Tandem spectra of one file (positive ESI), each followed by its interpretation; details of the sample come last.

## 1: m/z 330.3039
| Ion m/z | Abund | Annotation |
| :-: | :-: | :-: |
| 93.057 | 62 |  |
| 94.065 | 66 | C6H8N+ |
| 119.902 | 49 |  |
| 137.084 | 59 |  |
| 138.167 | 60 |  |
| 141.088 | 86 |  |
| 159.848 | 50 |  |
| 174.148 | 57 | C9H20NO2+ |
| 175.013 | 50 |  |
| 187.068 | 55 |  |
| 191.105 | 53 |  |
| 213.151 | 48 |  |
| 214.131 | 54 |  |
| 243.174 | 53 |  |
| 256.091 | 60 |  |
| 264.266 | 87 |  |
| 269.160 | 53 |  |
| 269.931 | 54 |  |
| 276.289 | 60 |  |
| 277.260 | 61 |  |
| 287.790 | 52 |  |
| 294.200 | 53 |  |
| 294.278 | 999 | C19H36NO+ (loss of 2 H2O) |
| 295.281 | 129 |  |
| 301.119 | 65 |  |
| 309.101 | 53 |  |
| 312.286 | 160 |  |
| 330.305 | 106 |  |
Which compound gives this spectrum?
Ion formula probably C19H40NO3+. This scan alone may not settle the call. Elutes at 5.3 min.

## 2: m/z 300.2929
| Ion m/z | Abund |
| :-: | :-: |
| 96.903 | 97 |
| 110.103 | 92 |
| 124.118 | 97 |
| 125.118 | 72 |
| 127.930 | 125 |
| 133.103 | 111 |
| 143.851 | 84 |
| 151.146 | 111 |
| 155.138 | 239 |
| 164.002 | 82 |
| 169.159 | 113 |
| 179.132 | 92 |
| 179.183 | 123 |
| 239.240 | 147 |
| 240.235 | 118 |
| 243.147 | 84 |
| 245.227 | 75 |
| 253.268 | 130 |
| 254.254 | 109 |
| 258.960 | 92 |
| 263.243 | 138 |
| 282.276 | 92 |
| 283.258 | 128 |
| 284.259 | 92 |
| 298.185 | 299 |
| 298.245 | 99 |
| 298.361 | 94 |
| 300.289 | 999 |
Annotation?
Ion formula probably C18H38NO2+. This scan alone may not settle the call. Much of the strong signal is not assigned to this ion. Elutes at 6.9 min.

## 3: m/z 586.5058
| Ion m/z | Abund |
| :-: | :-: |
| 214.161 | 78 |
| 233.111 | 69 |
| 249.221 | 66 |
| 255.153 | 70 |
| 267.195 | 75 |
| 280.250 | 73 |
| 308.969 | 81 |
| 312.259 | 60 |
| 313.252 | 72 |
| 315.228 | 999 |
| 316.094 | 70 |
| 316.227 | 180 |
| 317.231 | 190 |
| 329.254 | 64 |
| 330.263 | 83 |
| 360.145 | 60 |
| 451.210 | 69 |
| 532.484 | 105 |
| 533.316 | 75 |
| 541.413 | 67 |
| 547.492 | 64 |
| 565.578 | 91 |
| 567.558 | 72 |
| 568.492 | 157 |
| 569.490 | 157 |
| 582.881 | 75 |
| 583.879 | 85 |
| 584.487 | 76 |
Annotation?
Ion formula probably C34H68NO6+. Much of the strong signal is not assigned to this ion. Elutes at 8.0 min.

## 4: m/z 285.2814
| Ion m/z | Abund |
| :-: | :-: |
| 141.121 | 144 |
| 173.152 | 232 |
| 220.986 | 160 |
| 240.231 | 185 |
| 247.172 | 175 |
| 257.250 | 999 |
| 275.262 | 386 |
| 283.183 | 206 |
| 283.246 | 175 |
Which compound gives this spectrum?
Ion formula probably C18H37O2+. This scan alone may not settle the call. Much of the strong signal is not assigned to this ion. Elutes at 9.1 min.

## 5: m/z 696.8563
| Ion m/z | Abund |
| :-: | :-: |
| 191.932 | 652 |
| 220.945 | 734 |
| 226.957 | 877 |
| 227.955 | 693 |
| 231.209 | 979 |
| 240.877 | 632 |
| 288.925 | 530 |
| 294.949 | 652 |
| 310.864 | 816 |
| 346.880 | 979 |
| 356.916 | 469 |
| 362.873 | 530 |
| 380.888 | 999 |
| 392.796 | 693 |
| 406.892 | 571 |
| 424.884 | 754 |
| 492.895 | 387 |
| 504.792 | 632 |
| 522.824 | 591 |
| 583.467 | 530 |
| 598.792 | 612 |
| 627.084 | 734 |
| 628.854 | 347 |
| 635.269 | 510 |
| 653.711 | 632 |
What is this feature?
Likely inorganic or metal-containing ion. Elutes at 10.0 min.

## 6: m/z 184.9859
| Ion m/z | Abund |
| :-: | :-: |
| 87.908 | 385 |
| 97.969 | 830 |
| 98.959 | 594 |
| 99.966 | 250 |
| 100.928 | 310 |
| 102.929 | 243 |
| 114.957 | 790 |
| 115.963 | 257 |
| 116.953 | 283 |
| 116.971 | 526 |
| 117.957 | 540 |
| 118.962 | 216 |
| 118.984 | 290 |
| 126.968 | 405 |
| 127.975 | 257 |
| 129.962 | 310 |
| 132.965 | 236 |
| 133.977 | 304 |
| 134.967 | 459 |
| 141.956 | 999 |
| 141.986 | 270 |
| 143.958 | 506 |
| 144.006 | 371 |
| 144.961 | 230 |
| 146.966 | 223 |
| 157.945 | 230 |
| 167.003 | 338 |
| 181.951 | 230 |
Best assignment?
Likely inorganic or metal-containing ion. Elutes at 10.0 min.

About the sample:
Sample origin: Homo sapiens
MS platform: maXis
Preparation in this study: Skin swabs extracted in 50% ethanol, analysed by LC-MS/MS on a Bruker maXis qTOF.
Run details: time: day 3; material: facial skin swab
Data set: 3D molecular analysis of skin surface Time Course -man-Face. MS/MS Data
